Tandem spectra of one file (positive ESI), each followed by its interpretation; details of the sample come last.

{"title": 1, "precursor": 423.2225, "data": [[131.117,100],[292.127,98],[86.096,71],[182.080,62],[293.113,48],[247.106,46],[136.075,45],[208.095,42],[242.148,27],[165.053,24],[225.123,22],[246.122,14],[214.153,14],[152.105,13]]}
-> Tentatively Leu-Gln-Tyr, CC(C)CC(N)C(=O)NC(CCC(N)=O)C(=O)NC(Cc1ccc(O)cc1)C(=O)O or a related isomer (C20H30N4O6, [M+H]+). Confidence 0.52. RT = 154 s.
Annotated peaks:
- 292.127 C14H18N3O4+ (loss of C6H13NO2)
- 247.106 C13H15N2O3+ (loss of C7H16N2O3)
- 246.122 C13H16N3O2+ (loss of C7H15NO4)
- 242.148 C11H20N3O3+ (loss of C9H11NO3)
- 225.123 C11H17N2O3+ (loss of C9H14N2O3)
- 214.153 C10H20N3O2+
- 208.095 C11H14NO3+
- 182.080 C9H12NO3+
- 165.053 C9H9O3+
- 136.075 C8H10NO+
- 131.117 C6H15N2O+
- 86.096 C5H12N+
Chance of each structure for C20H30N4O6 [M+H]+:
- Leu-Gln-Tyr, CC(C)CC(N)C(=O)NC(CCC(N)=O)C(=O)NC(Cc1ccc(O)cc1)C(=O)O: 41%
- Ile-Gln-Tyr, CCC(C)C(N)C(=O)NC(CCC(N)=O)C(=O)NC(Cc1ccc(O)cc1)C(=O)O: 16%
- none of these: 43%

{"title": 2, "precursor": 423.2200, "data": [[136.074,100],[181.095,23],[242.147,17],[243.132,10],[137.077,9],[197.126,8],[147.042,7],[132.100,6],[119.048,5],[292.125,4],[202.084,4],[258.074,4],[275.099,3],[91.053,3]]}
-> Tentatively Tyr-Gln-Leu, CC(C)CC(NC(=O)C(CCC(N)=O)NC(=O)C(N)Cc1ccc(O)cc1)C(=O)O or a related isomer (C20H30N4O6, [M+H]+). This scan alone may not settle the call. Confidence 0.51. RT = 173 s.
Annotated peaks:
- 292.125 C14H18N3O4+ (loss of C6H13NO2)
- 242.147 C11H20N3O3+ (loss of C9H11NO3)
- 197.126 C10H17N2O2+
- 181.095 C9H13N2O2+
- 147.042 C9H7O2+
- 136.074 C8H10NO+
- 132.100 C6H14NO2+
- 119.048 C8H7O+
Chance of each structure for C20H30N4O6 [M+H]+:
- Tyr-Gln-Leu, CC(C)CC(NC(=O)C(CCC(N)=O)NC(=O)C(N)Cc1ccc(O)cc1)C(=O)O: 28%
- Tyr-Gln-Ile, CCC(C)C(NC(=O)C(CCC(N)=O)NC(=O)C(N)Cc1ccc(O)cc1)C(=O)O: 9%
- none of these: 63%

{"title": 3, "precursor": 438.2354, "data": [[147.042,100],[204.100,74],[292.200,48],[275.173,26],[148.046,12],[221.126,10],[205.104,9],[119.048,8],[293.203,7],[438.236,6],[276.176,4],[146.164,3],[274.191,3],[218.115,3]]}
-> Likely Dicoumaroyl Spermidine, O=C(C=Cc1ccc(O)cc1)NCCCCNCCCNC(=O)C=Cc1ccc(O)cc1 (C25H31N3O4, [M+H]+). Confidence 0.74. RT = 195 s.
Annotated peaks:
- 438.236 C25H32N3O4+ precursor
- 292.200 C16H26N3O2+ (loss of C9H6O2)
- 275.173 C16H23N2O2+ (loss of C9H9NO2)
- 221.126 C12H17N2O2+ from *NCCCNC(=O)C=Cc1ccc(O)cc1
- 204.100 C12H14NO2+ from *CCCNC(=O)C=Cc1ccc(O)cc1
- 147.042 C9H7O2+ coumaroyl acylium
- 119.048 C8H7O+ from *C=Cc1ccc(O)cc1
Chance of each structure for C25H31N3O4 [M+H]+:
- Dicoumaroyl Spermidine, O=C(C=Cc1ccc(O)cc1)NCCCCNCCCNC(=O)C=Cc1ccc(O)cc1: 74%
- O=C1CC(c2ccc(O)cc2)NCCCN(C(=O)C=Cc2ccc(O)cc2)CCCCN1: 7%
- none of these: 19%

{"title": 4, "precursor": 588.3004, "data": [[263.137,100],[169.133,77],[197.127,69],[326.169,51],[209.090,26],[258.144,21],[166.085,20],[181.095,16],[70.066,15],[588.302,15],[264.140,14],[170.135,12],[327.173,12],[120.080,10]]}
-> Tentatively CC(C)C(NC(=O)C1CCCN1)C(=O)NC(CCC(=O)O)C(=O)N1CCCC1C(=O)NC(Cc1ccccc1)C(=O)O or a related isomer (C29H41N5O8, [M+H]+). This scan alone may not settle the call. Confidence 0.67. RT = 199 s.
Annotated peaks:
- 588.302 C29H42N5O8+ precursor
- 263.137 C14H19N2O3+
- 258.144 C11H20N3O4+
- 209.090 C10H13N2O3+
- 197.127 C10H17N2O2+
- 169.133 C9H17N2O+
- 166.085 C9H12NO2+
- 120.080 C8H10N+
- 70.066 C4H8N+
Chance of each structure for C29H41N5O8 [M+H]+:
- CC(C)C(NC(=O)C1CCCN1)C(=O)NC(CCC(=O)O)C(=O)N1CCCC1C(=O)NC(Cc1ccccc1)C(=O)O: 67%
- none of these: 33%

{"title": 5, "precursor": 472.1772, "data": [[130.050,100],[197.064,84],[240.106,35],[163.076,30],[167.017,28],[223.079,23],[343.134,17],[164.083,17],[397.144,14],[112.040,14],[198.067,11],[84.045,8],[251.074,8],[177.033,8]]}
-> Tentatively CC(C)(C)c1cc(O)c(SCC(NC(=O)CCC(N)C(=O)O)C(=O)NCC(=O)O)cc1O or a related isomer (C20H29N3O8S, [M+H]+). Class: Carboxylic acids and derivatives. Confidence 0.51. RT = 212 s.
Annotated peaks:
- 397.144 C18H25N2O6S+ (loss of C2H5NO2)
- 163.076 C10H11O2+
- 130.050 C5H8NO3+
- 112.040 C5H6NO2+
- 84.045 C4H6NO+
Chance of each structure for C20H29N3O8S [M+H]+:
- CC(C)(C)c1cc(O)c(SCC(NC(=O)CCC(N)C(=O)O)C(=O)NCC(=O)O)cc1O: 12%
- none of these: 88%

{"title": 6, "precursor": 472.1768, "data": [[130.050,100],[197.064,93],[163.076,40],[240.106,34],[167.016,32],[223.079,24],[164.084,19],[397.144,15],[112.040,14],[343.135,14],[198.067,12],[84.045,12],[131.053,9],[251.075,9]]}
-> Tentatively CC(C)(C)c1cc(O)c(SCC(NC(=O)CCC(N)C(=O)O)C(=O)NCC(=O)O)cc1O or a related isomer (C20H29N3O8S, [M+H]+). Confidence 0.51. RT = 213 s.
Annotated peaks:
- 397.144 C18H25N2O6S+ (loss of C2H5NO2)
- 164.084 C5H14N3OS+
- 130.050 C5H8NO3+
- 112.040 C5H6NO2+
- 84.045 C4H6NO+
Chance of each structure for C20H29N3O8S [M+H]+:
- CC(C)(C)c1cc(O)c(SCC(NC(=O)CCC(N)C(=O)O)C(=O)NCC(=O)O)cc1O: 12%
- none of these: 88%

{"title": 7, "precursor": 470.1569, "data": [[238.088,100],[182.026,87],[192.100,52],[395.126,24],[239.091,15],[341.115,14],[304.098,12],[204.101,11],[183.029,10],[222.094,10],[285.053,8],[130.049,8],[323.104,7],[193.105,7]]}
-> C20H28N3O8S+; most likely C20H27N3O8S as [M+H]+. No structure assigned. Confidence 0.78. RT = 226 s.
Annotated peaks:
- 395.126 C18H23N2O6S+ (loss of C2H5NO2)
- 341.115 C15H21N2O5S+ (loss of C5H7NO3)
- 285.053 C11H13N2O5S+ (loss of C9H15NO3)
- 238.088 C12H16NO2S+
- 204.101 C12H14NO2+
- 192.100 C11H14NO2+
- 182.026 C8H8NO2S+
- 130.049 C5H8NO3+

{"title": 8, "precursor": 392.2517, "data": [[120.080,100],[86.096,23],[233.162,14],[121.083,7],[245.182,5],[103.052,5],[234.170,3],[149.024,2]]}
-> C21H34N3O4+; most likely C21H33N3O4 as [M+H]+. No structure assigned. This scan alone may not settle the call. Confidence 0.75. RT = 231 s.
Annotated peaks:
- 245.182 C12H25N2O3+ (loss of C9H9NO)
- 233.162 C14H21N2O+ (loss of C7H13NO3)
- 120.080 C8H10N+
- 103.052 C8H7+
- 86.096 C5H12N+
Chance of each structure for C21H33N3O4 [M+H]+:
- Phe-Ile-Ile, CCC(C)C(NC(=O)C(NC(=O)C(N)Cc1ccccc1)C(C)CC)C(=O)O: 5%
- Phe-Leu-Ile, CCC(C)C(NC(=O)C(CC(C)C)NC(=O)C(N)Cc1ccccc1)C(=O)O: 3%
- Ile-Phe-Ile, CCC(C)C(N)C(=O)NC(Cc1ccccc1)C(=O)NC(C(=O)O)C(C)CC: 3%
- none of these: 89%

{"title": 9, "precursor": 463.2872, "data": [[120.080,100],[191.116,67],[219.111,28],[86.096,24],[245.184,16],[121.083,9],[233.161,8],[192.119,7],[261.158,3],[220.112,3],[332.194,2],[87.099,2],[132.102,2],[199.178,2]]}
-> The ion is C24H39N4O5+. This scan alone may not settle the call. Confidence 0.93. RT = 238 s.
Annotated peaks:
- 245.184 C12H25N2O3+
- 233.161 C9H21N4O3+
- 219.111 C12H15N2O2+
- 191.116 C11H15N2O+
- 120.080 C8H10N+
- 86.096 C5H12N+

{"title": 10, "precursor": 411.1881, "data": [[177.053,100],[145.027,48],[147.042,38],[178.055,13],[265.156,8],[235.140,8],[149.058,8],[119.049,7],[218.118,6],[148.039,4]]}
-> Likely COc1cc(C=CC(=O)NCCCCNC(=O)C=Cc2ccc(O)cc2)ccc1O (C23H26N2O5, [M+H]+). Confidence 0.72. RT = 240 s.
Annotated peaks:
- 218.118 C13H16NO2+ from *CCCCNC(=O)C=Cc1ccc(O)cc1
- 177.053 C10H9O3+ feruloyl acylium
- 149.058 C9H9O2+
- 148.039 C8H6NO2+
- 147.042 C9H7O2+ coumaroyl acylium
- 145.027 C9H5O2+
- 119.049 C8H7O+ from *C=Cc1ccc(O)cc1
Chance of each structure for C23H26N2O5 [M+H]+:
- COc1cc(C=CC(=O)NCCCCNC(=O)C=Cc2ccc(O)cc2)ccc1O: 72%
- Coumaroyl feruloylputrescine, COc1cc(C=CC(=O)N(CCCCN)C(=O)C=Cc2ccc(O)cc2)ccc1O: 4%
- none of these: 24%

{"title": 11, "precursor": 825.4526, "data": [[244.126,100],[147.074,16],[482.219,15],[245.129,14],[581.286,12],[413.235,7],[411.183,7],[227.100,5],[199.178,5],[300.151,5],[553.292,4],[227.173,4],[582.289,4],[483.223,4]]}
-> Tentatively Davunetide, CCC(C)C(NC(=O)C(CO)NC(=O)C(NC(=O)C1CCCN1C(=O)C(C)NC(=O)C(N)CC(N)=O)C(C)C)C(=O)N1CCCC1C(=O)NC(CCC(N)=O)C(=O)O or a related isomer (C36H60N10O12, [M+H]+). Confidence 0.68. RT = 251 s.
Chance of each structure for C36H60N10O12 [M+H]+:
- Davunetide, CCC(C)C(NC(=O)C(CO)NC(=O)C(NC(=O)C1CCCN1C(=O)C(C)NC(=O)C(N)CC(N)=O)C(C)C)C(=O)N1CCCC1C(=O)NC(CCC(N)=O)C(=O)O: 68%
- none of these: 32%

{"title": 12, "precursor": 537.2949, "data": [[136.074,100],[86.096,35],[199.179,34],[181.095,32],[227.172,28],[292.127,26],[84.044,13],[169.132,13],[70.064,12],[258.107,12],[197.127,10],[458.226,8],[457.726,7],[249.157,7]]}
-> Tentative composition C26H46N2NaO6S+. This ion alone may not settle the call. Confidence 0.68. RT = 282 s.
Annotated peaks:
- 227.172 C10H24N2NaO2+
- 199.179 C11H23N2O+
- 86.096 C5H12N+
- 84.044 C4H6NO+
- 70.064 C4H8N+

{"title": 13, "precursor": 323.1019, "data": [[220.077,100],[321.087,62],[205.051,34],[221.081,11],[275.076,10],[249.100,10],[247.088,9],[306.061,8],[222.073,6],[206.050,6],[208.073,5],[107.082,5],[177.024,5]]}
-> C15H19N2O4S+; most likely C15H18N2O4S as [M+H]+. No structure assigned. This scan alone may not settle the call. Confidence 0.72. RT = 301 s.
Annotated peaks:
- 247.088 C13H15N2OS+ (loss of C2H4O3)
- 222.073 C11H12NO4+ (loss of C4H7NS)
- 220.077 C12H14NOS+ (loss of C3H5NO3)
- 107.082 C3H11N2O2+

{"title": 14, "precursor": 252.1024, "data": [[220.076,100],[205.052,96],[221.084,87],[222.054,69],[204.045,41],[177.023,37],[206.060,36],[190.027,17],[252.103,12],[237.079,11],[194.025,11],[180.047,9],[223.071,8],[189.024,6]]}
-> Reads as metal adduct ion. Confidence 0.63. RT = 303 s

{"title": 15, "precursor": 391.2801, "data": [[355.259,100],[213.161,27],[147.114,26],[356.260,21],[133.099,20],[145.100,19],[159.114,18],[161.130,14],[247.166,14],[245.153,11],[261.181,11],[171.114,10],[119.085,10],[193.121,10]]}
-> [M+H-H2O]+ of C24H40O5; probably cholic acid, CC(CCC(=O)O)C1CCC2C3C(O)CC4CC(O)CCC4(C)C3CC(O)C12C or a near isomer. Confidence 0.74. RT = 312 s.
Annotated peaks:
- 355.259 C24H35O2+ (loss of 2 H2O)
- 261.181 C17H25O2+ (loss of C7H14O2)
- 247.166 C16H23O2+ (loss of C8H16O2)
- 245.153 C16H21O2+ (loss of C8H18O2)
- 213.161 C16H21+ (loss of C8H18O4)
- 193.121 C12H17O2+ (loss of C12H22O2)
- 171.114 C13H15+
- 161.130 C12H17+
- 145.100 C11H13+
- 133.099 C10H13+
- 119.085 C9H11+
Chance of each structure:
- cholic acid, CC(CCC(=O)O)C1CCC2C3C(O)CC4CC(O)CCC4(C)C3CC(O)C12C as [M+H-H2O]+: 35%
- CC(CCC(=O)O)C1CCC2C3CCC4CC(O)CCC4(C)C34OC4CC12C as [M+H]+: 4%
- 3beta-Hydroxy-11-oxo-5beta-cholan-24-oic Acid, CC(CCC(=O)O)C1CCC2C3CCC4CC(O)CCC4(C)C3C(=O)CC12C as [M+H]+: 4%
- CC(CCC(=O)O)C1CCC2C3C(O)CC4CC(O)CCC4(C)C3C(O)CC12C as [M+H-H2O]+: 4%
- 3alpha,12alpha,15alpha-Trihydroxy-5beta-cholan-24-oic Acid, CC(CCC(=O)O)C1CC(O)C2C3CCC4CC(O)CCC4(C)C3CC(O)C12C as [M+H-H2O]+: 4%
- none of these: 49%

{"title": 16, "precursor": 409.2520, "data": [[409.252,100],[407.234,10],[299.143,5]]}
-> Tentative composition C23H37O6+. This scan alone may not settle the call. RT = 318 s

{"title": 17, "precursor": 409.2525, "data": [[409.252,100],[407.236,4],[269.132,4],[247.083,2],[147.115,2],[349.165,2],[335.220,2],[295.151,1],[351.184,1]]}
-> Tentative composition C23H37O6+. This scan alone may not settle the call. RT = 328 s

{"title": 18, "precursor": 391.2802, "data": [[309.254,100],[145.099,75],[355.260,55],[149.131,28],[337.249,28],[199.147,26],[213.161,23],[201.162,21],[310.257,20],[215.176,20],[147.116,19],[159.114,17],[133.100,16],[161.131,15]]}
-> C24H39O4+; most likely C24H38O4 as [M+H]+. No structure assigned. This scan alone may not settle the call. Confidence 0.85. RT = 341 s.
Annotated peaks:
- 355.260 C24H35O2+ (loss of 2 H2O)
- 337.249 C24H33O+ (loss of 3 H2O)
- 309.254 C23H33+ (loss of CH6O4)
- 213.161 C16H21+ (loss of C8H18O4)
- 201.162 C15H21+ (loss of C9H18O4)
- 199.147 C15H19+ (loss of C9H20O4)
- 161.131 C12H17+
- 149.131 C11H17+
- 147.116 C11H15+
- 145.099 C11H13+
- 133.100 C10H13+
Chance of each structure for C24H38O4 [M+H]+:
- Apocholic acid, CC(CCC(=O)O)C1CCC2=C3CCC4CC(O)CCC4(C)C3CC(O)C21C: 30%
- CC(CCC(=O)O)C1CCC2C3CCC4CCCCC4(C)C3C(=O)C(O)C12C: 7%
- 3beta-Hydroxy-11-oxo-5beta-cholan-24-oic Acid, CC(CCC(=O)O)C1CCC2C3CCC4CC(O)CCC4(C)C3C(=O)CC12C: 5%
- 3a,7k-chenodeoxy-cholic-acid, CC(CCC(=O)O)C1CCC2C3C(=O)CC4CC(O)CCC4(C)C3CCC12C: 4%
- none of these: 54%

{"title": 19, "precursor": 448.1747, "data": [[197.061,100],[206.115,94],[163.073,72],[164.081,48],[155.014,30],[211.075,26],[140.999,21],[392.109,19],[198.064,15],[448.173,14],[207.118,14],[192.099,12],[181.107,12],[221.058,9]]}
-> Tentative composition C23H30NO6S+. This scan alone may not settle the call. Confidence 0.72. RT = 351 s.
Annotated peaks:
- 448.173 C23H30NO6S+ precursor
- 221.058 C15H9O2+
- 206.115 C12H16NO2+
- 181.107 C7H17O5+
- 163.073 C10H11O2+
- 140.999 C6H5O2S+

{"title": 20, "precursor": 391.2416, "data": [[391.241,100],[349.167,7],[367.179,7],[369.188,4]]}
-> Tentative composition C21H36NaO5+. This ion alone may not settle the call. RT = 375 s

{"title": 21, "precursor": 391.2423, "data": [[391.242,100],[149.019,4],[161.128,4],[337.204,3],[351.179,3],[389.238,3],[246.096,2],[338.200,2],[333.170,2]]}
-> Tentative composition C21H36NaO5+. This ion alone may not settle the call. RT = 378 s

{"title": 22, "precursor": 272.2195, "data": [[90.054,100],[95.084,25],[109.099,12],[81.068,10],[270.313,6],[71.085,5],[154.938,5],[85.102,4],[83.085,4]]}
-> [M+H]+ of C15H29NO3; probably 2-(dodecanoylamino)propanoic acid, CCCCCCCCCCCC(=O)NC(C)C(=O)O or a near isomer. This scan alone may not settle the call. Confidence 0.71. RT = 382 s.
Annotated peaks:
- 109.099 C8H13+ (loss of C7H17NO3)
- 95.084 C7H11+ (loss of C8H19NO3)
- 90.054 C3H8NO2+ (loss of C12H22O)
- 85.102 C6H13+ (loss of C9H17NO3)
- 81.068 C6H9+ (loss of C9H21NO3)
- 71.085 C5H11+
Chance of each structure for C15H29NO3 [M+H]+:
- 2-(dodecanoylamino)propanoic acid, CCCCCCCCCCCC(=O)NC(C)C(=O)O: 33%
- N-Dodecanoyl-N-methylglycine, CCCCCCCCCCCC(=O)N(C)CC(=O)O: 14%
- none of these: 53%

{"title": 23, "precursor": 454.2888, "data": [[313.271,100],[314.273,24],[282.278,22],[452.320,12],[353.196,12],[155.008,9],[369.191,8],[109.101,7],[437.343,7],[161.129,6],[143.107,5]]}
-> Likely the lipid LPE 16:0 (C21H44NO7P, [M+H]+). Confidence 0.80. RT = 388 s.
Annotated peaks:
- 313.271 C19H37O3+ (loss of C2H8NO4P)
- 282.278 C18H36NO+ (loss of C3H9O6P)
- 143.107 C8H15O2+
- 109.101 C8H13+

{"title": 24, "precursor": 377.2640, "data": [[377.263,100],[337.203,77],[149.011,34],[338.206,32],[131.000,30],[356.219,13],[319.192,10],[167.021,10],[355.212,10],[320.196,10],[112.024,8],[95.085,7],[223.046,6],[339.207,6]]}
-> The ion is C21H38NaO4+. This ion alone may not settle the call. Much of the strong signal is not assigned to this ion. RT = 452 s

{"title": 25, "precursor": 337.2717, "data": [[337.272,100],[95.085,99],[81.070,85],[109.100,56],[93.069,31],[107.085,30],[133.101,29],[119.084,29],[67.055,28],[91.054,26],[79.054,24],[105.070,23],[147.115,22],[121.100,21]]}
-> Tentatively the lipid MG 18:2 (C21H38O4, [M+H-H2O]+). Confidence 0.58. RT = 454 s.
Annotated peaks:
- 337.272 C21H37O3+ precursor
- 147.115 C11H15+ (loss of C10H22O3)
- 133.101 C10H13+
- 121.100 C9H13+
- 119.084 C9H11+
- 109.100 C8H13+
- 107.085 C8H11+
- 105.070 C8H9+
- 95.085 C7H11+
- 93.069 C7H9+
- 91.054 C7H7+
- 81.070 C6H9+
- 79.054 C6H7+
- 67.055 C5H7+

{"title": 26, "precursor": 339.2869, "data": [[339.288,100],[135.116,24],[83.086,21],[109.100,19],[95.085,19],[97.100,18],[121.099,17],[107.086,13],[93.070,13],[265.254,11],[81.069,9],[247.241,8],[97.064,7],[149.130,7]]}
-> C21H39O3+; most likely C21H40O4 as [M+H-H2O]+. No structure assigned. Confidence 0.84. RT = 480 s.
Annotated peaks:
- 339.288 C21H39O3+ precursor
- 265.254 C18H33O+ (loss of C3H6O2)
- 247.241 C18H31+ (loss of C3H8O3)
- 135.116 C10H15+
- 121.099 C9H13+
- 109.100 C8H13+
- 107.086 C8H11+
- 97.100 C7H13+
- 97.064 C6H9O+
- 95.085 C7H11+
- 93.070 C7H9+
- 83.086 C6H11+
- 81.069 C6H9+

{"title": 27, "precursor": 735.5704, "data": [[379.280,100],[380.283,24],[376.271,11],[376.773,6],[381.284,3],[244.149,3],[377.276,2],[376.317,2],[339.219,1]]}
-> Tentative composition C42H80NaO8+. This scan alone may not settle the call. Confidence 0.89. RT = 488 s

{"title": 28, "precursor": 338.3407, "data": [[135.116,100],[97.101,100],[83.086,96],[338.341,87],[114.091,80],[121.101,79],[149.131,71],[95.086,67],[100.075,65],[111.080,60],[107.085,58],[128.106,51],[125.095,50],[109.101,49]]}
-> C22H44NO+; most likely C22H43NO as [M+H]+. No structure assigned. Confidence 0.97. RT = 554 s.
Annotated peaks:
- 338.341 C22H44NO+ precursor
- 149.131 C11H17+ (loss of C11H27NO)
- 135.116 C10H15+
- 128.106 C7H14NO+
- 125.095 C8H13O+
- 121.101 C9H13+
- 114.091 C6H12NO+
- 111.080 C7H11O+
- 109.101 C8H13+
- 107.085 C8H11+
- 100.075 C5H10NO+
- 97.101 C7H13+
- 95.086 C7H11+
- 83.086 C6H11+

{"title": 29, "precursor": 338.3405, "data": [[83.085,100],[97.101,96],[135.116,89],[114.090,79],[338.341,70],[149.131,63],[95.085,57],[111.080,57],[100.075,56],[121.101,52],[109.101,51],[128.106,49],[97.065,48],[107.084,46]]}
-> C22H44NO+; most likely C22H43NO as [M+H]+. No structure assigned. Class: Fatty Acyls. Confidence 0.96. RT = 555 s.
Annotated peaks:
- 338.341 C22H44NO+ precursor
- 149.131 C11H17+ (loss of C11H27NO)
- 135.116 C10H15+
- 128.106 C7H14NO+
- 121.101 C9H13+
- 114.090 C6H12NO+
- 111.080 C7H11O+
- 109.101 C8H13+
- 107.084 C8H11+
- 100.075 C5H10NO+
- 97.101 C7H13+
- 97.065 C6H9O+
- 95.085 C7H11+
- 83.085 C6H11+

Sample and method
Organism: Mus musculus
MS platform: impact
Method: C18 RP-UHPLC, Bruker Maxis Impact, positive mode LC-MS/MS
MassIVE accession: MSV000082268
